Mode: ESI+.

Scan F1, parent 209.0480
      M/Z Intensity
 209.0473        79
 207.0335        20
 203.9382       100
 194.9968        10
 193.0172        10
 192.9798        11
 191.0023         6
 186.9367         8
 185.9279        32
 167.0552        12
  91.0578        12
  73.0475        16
Likely inorganic or metal-containing ion. RT = 3.3 min

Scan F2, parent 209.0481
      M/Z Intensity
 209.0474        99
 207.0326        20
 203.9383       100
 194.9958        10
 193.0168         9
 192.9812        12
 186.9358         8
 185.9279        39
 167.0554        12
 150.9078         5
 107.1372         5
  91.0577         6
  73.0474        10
Likely inorganic or metal-containing ion. This scan alone may not settle the call. RT = 3.2 min

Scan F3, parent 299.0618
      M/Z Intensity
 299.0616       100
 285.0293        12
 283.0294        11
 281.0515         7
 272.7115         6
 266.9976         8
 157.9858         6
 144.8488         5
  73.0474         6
Likely metal adduct ion. RT = 3.2 min

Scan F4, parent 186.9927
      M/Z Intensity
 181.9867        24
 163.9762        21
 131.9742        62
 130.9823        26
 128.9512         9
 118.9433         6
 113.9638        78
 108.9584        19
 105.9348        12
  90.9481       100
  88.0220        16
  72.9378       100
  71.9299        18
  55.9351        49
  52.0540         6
Likely inorganic or metal-containing ion. RT = 3.3 min

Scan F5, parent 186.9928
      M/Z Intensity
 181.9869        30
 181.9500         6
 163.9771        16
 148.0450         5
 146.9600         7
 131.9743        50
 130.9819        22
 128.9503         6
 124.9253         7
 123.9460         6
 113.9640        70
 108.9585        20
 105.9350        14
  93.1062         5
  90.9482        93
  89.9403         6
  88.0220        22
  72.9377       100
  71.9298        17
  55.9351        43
Likely inorganic or metal-containing ion. RT = 3.1 min

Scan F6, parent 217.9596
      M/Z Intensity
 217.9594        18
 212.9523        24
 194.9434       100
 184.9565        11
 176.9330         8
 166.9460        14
Likely inorganic or metal-containing ion. RT = 3.1 min

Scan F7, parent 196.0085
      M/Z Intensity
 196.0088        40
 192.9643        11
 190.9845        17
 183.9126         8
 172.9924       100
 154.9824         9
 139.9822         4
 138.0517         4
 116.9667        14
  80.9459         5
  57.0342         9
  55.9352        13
Likely inorganic or metal-containing ion. RT = 3.1 min

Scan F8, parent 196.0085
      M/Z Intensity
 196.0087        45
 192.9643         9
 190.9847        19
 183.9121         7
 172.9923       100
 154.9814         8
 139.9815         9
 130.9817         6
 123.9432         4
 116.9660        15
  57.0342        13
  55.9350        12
Likely inorganic or metal-containing ion. RT = 3.2 min

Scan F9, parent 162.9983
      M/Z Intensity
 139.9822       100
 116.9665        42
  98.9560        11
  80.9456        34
Likely inorganic or metal-containing ion. RT = 3.2 min

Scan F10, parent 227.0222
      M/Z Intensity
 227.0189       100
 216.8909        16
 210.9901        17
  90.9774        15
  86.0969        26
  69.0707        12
Likely inorganic or metal-containing ion. This scan alone may not settle the call. RT = 3.2 min

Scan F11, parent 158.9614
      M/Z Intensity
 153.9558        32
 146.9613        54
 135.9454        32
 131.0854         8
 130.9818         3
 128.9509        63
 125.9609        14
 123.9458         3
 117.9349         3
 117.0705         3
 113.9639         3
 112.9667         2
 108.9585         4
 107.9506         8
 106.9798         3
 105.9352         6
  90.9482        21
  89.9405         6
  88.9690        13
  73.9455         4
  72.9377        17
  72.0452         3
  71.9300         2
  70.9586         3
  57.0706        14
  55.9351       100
Likely inorganic or metal-containing ion. RT = 3.2 min

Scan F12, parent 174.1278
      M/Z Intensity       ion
 174.1278       100 C12H16N+ (precursor)
 159.1047         9 C11H13N+•
 158.0970         3 C11H12N+ loss of CH4
 146.0975         3 C10H12N+ loss of C2H4
 145.0884         5 C10H11N+•
 144.0812         3 C10H10N+ loss of C2H6
 135.9694         7
 132.0809        24 C9H10N+ loss of C3H6
 130.0640         2
 118.9673         2
 118.0653         7 C8H8N+ loss of C4H8
 117.9587         6
 107.9510         2
  90.9474         2
  89.9641        13
  72.9376         2
  57.0707        12   C4H9+
  57.0338         2
  56.9429         2
[M+H]+ of C12H15N; best candidate, uncertain: 2,2,4-Trimethyl-1,2-dihydroquinoline, CC1=CC(C)(C)Nc2ccccc21. RT = 3.2 min.
Candidates for C12H15N [M+H]+, with the chance of each: 2,2,4-Trimethyl-1,2-dihydroquinoline, CC1=CC(C)(C)Nc2ccccc21, p=64%; 3-tert-butyl-1H-indole, CC(C)(C)c1c[nH]c2ccccc12, p=6%; 2-tert-butyl-3H-indole, CC(C)(C)C1=Nc2ccccc2C1, p=4%; other, p=26%

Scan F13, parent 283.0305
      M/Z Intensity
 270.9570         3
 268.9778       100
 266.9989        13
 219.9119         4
Likely inorganic or metal-containing ion. RT = 3.2 min

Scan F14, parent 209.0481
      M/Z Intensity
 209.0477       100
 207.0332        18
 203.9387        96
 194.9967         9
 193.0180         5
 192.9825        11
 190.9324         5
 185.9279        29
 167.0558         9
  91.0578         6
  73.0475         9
Likely inorganic or metal-containing ion. This scan alone may not settle the call. RT = 3.1 min

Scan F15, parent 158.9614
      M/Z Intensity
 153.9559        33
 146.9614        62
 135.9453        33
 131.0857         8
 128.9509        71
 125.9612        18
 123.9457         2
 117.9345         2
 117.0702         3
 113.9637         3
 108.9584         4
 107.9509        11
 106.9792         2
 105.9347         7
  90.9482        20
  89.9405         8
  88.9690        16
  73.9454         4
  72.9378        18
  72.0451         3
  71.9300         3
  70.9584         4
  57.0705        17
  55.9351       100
Likely inorganic or metal-containing ion. RT = 3.3 min

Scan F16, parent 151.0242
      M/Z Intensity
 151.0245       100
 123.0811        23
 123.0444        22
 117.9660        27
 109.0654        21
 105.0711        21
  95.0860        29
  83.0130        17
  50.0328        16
Ion formula probably C4H7O6+. May be an in-source fragment. RT = 3.2 min

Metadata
Acquired on: Q Exactive HF
Run type: blank
Method: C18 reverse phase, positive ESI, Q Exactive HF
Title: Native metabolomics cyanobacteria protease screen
